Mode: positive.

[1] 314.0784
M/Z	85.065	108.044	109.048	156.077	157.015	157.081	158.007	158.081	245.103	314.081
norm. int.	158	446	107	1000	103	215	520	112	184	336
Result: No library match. Formula: undetermined. Fragments with one fitting formula: 158.081 C7H12NO3+, 156.077 C6H10N3O2+, 108.044 C6H6NO+, 85.065 C5H9O+. Retention 3.6 min.

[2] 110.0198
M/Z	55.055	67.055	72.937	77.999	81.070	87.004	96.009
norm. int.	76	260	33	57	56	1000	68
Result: Reads as magnesium adduct ion (MgC2H4N3O+). A better scan would help confirm this. Retention 3.6 min.

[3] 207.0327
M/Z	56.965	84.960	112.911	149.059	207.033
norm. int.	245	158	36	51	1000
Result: Reads as inorganic or metal-containing ion. Retention 3.7 min.

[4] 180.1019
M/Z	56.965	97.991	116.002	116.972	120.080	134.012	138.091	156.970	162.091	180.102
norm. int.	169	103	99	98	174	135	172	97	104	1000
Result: Composition C10H14NO2+; not identified further. Retention 3.7 min.

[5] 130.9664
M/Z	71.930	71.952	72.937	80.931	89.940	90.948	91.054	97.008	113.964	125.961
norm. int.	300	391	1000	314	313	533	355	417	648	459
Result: Reads as inorganic or metal-containing ion. Retention 3.7 min.

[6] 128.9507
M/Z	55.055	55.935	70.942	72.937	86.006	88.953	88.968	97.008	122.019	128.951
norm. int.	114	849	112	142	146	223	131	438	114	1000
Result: Reads as inorganic or metal-containing ion. Retention 3.7 min.

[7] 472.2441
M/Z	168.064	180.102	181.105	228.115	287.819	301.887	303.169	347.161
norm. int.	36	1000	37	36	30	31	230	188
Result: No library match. Candidate ion formulas, none certain: C25H34N3O6+ 0.36. Retention 3.8 min.

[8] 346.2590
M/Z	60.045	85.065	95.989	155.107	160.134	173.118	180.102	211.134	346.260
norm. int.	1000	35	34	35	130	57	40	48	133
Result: Ion formula probably C18H36NO5+. A better scan would help confirm this. Retention 3.8 min.
Peaks: 346.260 = precursor | 180.102 = C10H14NO2+ (loss of C8H22O3) | 173.118 = C9H17O3+ (loss of C9H19NO2) | 160.134 = C8H18NO2+ (loss of C10H18O3) | 60.045 = C2H6NO+

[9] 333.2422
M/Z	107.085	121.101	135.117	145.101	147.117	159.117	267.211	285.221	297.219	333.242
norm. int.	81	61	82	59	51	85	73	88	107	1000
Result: Composition C21H33O3+; not identified further. Retention 3.8 min.
Peaks: 333.242 = precursor | 285.221 = C20H29O+ (loss of CH4O2) | 267.211 = C20H27+ (loss of CH6O3) | 159.117 = C12H15+ (loss of C9H18O3) | 147.117 = C11H15+ (loss of C10H18O3) | 145.101 = C11H13+ (loss of C10H20O3) | 135.117 = C10H15+ (loss of C11H18O3) | 121.101 = C9H13+ | 107.085 = C8H11+

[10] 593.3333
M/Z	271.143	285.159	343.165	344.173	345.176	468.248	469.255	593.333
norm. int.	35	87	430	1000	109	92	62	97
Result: Ion C33H45N4O6+, likely [M+H]+ of C33H44N4O6; structure open. Likely class: Tetrapyrroles and derivatives. Retention 3.8 min.
Possible structures for C33H44N4O6 [M+H]+ (probability): 16% CCC1=C(C)C(Cc2[nH]c(C=C3N=C(CC4NC(=O)C(C)C4CC)C(C)=C3CCC(=O)O)c(CCC(=O)O)c2C)NC1=O (in silico) | 84% none of these
Peaks: 593.333 = precursor | 468.248 = C26H34N3O5+ (loss of C7H11NO) | 344.173 = C19H24N2O4+• | 343.165 = C19H23N2O4+ | 285.159 = C17H21N2O2+

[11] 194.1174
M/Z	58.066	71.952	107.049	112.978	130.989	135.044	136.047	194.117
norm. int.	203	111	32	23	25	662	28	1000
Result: Ion C11H16NO2+, likely [M]+ of C11H16NO2; structure open. Retention 3.9 min.
Possible structures for C11H16NO2 [M]+ (probability): 48% (4-carboxyphenyl)methyl-trimethylazanium, C[N+](C)(C)Cc1ccc(C(=O)O)cc1 | 3% (3-carboxyphenyl)methyl-trimethylazanium, C[N+](C)(C)Cc1cccc(C(=O)O)c1 | 49% none of these
Peaks: 194.117 = precursor | 135.044 = C8H7O2+ (loss of C3H9N) | 107.049 = C7H7O+ (loss of C4H9NO) | 58.066 = C3H8N+ (loss of C8H8O2)

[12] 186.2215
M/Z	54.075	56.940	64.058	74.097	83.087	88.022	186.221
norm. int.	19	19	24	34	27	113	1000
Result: Composition C12H28N+; not identified further. A better scan would help confirm this. Retention 3.9 min.

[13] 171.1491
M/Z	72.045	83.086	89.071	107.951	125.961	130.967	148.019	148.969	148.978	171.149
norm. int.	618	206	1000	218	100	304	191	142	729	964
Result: [M+H]+ of C9H18N2O; best candidate, uncertain: 3-Cyclohexyl-1,1-dimethylurea, CN(C)C(=O)NC1CCCCC1. Retention 3.9 min.
Possible structures for C9H18N2O [M+H]+ (probability): 59% 3-Cyclohexyl-1,1-dimethylurea, CN(C)C(=O)NC1CCCCC1 | 41% none of these
Peaks: 171.149 = precursor | 89.071 = C3H9N2O+ (loss of C6H10) | 83.086 = C6H11+ (loss of C3H8N2O) | 72.045 = C3H6NO+ (loss of C6H13N)

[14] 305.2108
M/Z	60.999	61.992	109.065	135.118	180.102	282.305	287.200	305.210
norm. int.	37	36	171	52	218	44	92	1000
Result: Composition C19H29O3+; not identified further. A better scan would help confirm this. Retention 3.9 min.

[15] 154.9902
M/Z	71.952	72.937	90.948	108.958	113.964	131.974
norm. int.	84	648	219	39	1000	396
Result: Reads as inorganic or metal-containing ion. Retention 4.0 min.

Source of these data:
Sample origin: Rattus
MS platform: Q Exactive
Study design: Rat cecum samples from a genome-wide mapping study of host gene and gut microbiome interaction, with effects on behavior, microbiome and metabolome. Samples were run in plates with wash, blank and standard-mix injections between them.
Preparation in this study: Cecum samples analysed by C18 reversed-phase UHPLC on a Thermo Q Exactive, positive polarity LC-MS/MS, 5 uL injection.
Material: cecum
Method: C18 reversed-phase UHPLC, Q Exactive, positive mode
Study: SEED - Rat Cecum
Repository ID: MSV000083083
